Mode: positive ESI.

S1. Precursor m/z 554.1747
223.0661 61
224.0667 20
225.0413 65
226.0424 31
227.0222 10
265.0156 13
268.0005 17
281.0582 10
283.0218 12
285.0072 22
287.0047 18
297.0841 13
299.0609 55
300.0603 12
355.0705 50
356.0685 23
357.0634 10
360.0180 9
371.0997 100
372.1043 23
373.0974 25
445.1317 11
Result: Reads as siloxane background ion. RT 10.3 min.

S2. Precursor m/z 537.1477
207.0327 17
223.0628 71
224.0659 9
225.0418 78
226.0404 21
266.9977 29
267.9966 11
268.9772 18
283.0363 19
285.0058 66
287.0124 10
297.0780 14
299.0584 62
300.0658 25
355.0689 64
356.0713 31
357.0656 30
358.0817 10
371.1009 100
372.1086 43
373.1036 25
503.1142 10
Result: Reads as siloxane background ion. RT 10.3 min.

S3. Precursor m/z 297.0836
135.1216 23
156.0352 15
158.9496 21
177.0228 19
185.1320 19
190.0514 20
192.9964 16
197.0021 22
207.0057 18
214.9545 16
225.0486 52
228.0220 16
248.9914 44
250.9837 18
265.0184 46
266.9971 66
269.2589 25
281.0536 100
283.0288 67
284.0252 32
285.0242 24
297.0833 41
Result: Reads as siloxane background ion. This scan alone may not settle the call. RT 10.5 min.

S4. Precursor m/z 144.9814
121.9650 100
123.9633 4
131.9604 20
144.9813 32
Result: Ion formula probably C2H7ClO3P+. This scan alone may not settle the call. Some main peaks are unassigned, so the spectrum may be mixed. RT 11.0 min.

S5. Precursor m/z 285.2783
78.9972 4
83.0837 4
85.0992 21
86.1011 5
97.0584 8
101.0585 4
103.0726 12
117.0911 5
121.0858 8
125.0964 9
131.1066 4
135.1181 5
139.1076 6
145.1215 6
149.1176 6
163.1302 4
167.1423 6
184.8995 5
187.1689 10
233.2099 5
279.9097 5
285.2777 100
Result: The ion is C18H37O2+. RT 11.1 min.

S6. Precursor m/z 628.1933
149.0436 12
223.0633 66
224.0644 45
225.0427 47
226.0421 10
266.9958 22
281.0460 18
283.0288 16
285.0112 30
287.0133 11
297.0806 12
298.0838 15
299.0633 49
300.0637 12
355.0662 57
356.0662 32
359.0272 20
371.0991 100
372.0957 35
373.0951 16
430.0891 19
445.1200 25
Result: Reads as siloxane background ion. RT 11.3 min.

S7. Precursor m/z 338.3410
81.0683 3
83.0848 4 C6H11+
95.0872 2
97.0971 4
111.1149 3
114.0898 2 C6H12NO+
128.1079 2 C7H14NO+
142.1215 4 C8H16NO+ (C14H28 lost)
149.1317 3 C11H17+ (C11H27NO lost)
151.1485 3 C11H19+ (C11H25NO lost)
163.1454 3
170.1571 2
184.1742 2
191.1804 2
198.1842 5 C12H24NO+ (C10H20 lost)
226.2165 5 C14H28NO+ (C8H16 lost)
240.2268 2
303.3033 10 C22H39+ (H2O + NH3 lost)
304.3086 3
321.3155 20 C22H41O+ (NH3 lost)
322.3207 4
338.3415 100 C22H44NO+ (precursor)
Result: Tentatively the lipid FA 22:1 amide (C22H43NO, [M+H]+). RT 11.4 min.

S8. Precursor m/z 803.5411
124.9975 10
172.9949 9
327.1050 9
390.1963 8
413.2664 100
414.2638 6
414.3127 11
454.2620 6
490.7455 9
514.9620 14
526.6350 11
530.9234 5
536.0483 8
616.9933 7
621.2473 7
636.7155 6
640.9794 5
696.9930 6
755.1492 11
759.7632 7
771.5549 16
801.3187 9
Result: Ion formula probably C48H76NaO8+. RT 11.6 min.

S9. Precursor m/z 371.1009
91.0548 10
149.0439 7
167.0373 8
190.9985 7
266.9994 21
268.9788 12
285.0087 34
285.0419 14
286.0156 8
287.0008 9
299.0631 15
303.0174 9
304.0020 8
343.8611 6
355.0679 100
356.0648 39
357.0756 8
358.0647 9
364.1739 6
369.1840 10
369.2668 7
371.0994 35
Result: Reads as siloxane background ion. RT 11.6 min.

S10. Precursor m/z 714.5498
81.0719 9
94.0625 16
95.9172 7
151.0066 10
216.0052 14
262.2506 100 C18H32N+
263.2539 36
272.2654 8
272.3036 10
338.0655 10
376.0622 13
394.3000 11
516.4677 25
518.4954 10 C34H64NO2+ (C6H12O7 lost)
531.8877 11
534.4891 43 C34H64NO3+ (C6H12O6 lost)
535.4835 10 C38H63O+ (C2H13NO8 lost)
627.6689 11
677.4546 9
696.5418 46 C40H74NO8+ (H2O lost)
697.5311 24
706.6427 8
Result: Probably HexCer 34:2;O3, C40H75NO9, as [M+H]+. RT 11.7 min.

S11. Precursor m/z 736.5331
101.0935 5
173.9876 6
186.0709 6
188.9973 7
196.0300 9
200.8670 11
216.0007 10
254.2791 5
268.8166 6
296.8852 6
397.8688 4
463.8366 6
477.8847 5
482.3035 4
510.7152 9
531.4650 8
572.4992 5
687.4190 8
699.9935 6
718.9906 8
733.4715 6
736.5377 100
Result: Ion formula probably C40H75NNaO9+. This ion alone may not settle the call. RT 11.7 min.

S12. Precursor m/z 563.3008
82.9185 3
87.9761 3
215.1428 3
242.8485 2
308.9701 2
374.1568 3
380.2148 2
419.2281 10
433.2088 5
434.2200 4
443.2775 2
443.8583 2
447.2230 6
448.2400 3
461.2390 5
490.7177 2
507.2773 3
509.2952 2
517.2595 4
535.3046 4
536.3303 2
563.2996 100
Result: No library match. No formula scored well. Mass differences fit CO to 535.3046, C2H6O to 517.2595. RT 11.8 min.

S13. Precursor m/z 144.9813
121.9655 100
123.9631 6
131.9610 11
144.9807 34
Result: Reads as inorganic or metal-containing ion. RT 11.9 min.

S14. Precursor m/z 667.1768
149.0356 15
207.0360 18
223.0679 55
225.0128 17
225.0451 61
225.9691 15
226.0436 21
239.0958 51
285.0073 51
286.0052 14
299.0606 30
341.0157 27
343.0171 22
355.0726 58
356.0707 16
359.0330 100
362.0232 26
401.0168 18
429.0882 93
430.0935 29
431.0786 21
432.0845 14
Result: Reads as siloxane background ion. This scan alone may not settle the call. RT 12.1 min.

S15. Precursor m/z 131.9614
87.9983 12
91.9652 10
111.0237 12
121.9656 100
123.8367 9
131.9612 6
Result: Reads as inorganic or metal-containing ion. This scan alone may not settle the call. RT 12.2 min.

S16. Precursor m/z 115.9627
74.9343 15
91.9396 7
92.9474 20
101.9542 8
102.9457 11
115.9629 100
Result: Reads as inorganic or metal-containing ion. This scan alone may not settle the call. RT 12.5 min.

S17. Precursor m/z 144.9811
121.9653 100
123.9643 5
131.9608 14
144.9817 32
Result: Reads as inorganic or metal-containing ion. RT 12.5 min.

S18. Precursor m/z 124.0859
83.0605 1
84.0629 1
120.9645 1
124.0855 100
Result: The ion is C6H10N3+. This scan alone may not settle the call. RT 12.6 min.

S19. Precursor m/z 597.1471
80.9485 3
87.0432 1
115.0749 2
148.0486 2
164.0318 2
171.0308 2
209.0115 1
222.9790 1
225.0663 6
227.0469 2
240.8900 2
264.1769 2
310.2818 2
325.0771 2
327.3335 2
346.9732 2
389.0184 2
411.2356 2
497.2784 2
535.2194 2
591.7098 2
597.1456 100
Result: Reads as siloxane background ion. This scan alone may not settle the call. RT 12.6 min.

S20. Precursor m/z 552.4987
87.9773 4
107.9531 6
233.2301 6
233.2581 6
250.2598 13
262.2527 40 C18H32N+
262.2822 8
263.2534 13
280.2606 7 C18H34NO+
280.2952 4
296.3301 4 C20H42N+
383.0049 7
468.7075 5
516.4733 19 C34H62NO2+ (2 H2O lost)
517.4887 12
527.9998 6
528.1635 6
528.4684 5
534.4861 100 C34H64NO3+ (H2O lost)
535.4913 26
549.3493 5
550.6269 7
Result: Ion C34H66NO4+, likely [M+H]+ of C34H65NO4; structure open. RT 12.7 min.

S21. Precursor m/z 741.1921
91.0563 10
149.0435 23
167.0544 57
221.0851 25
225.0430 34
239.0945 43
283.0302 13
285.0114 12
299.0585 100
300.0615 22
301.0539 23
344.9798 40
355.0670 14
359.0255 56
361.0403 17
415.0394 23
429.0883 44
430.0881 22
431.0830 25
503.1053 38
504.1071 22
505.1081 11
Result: Reads as siloxane background ion. RT 12.7 min.

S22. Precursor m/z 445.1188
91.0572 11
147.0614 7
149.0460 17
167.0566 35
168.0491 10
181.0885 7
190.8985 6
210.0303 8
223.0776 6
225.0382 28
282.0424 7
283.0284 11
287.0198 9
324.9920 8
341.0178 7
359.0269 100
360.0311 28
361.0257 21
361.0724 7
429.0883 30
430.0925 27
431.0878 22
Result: Reads as siloxane background ion. RT 12.8 min.

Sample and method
Sample origin: Citrus sinensis
MS platform: maXis 4G
Study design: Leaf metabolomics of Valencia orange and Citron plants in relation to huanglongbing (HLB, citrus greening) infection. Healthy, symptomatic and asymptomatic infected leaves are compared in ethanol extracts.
Extract: ethanol
Strain: Valencia orange
Material: leaf
Project: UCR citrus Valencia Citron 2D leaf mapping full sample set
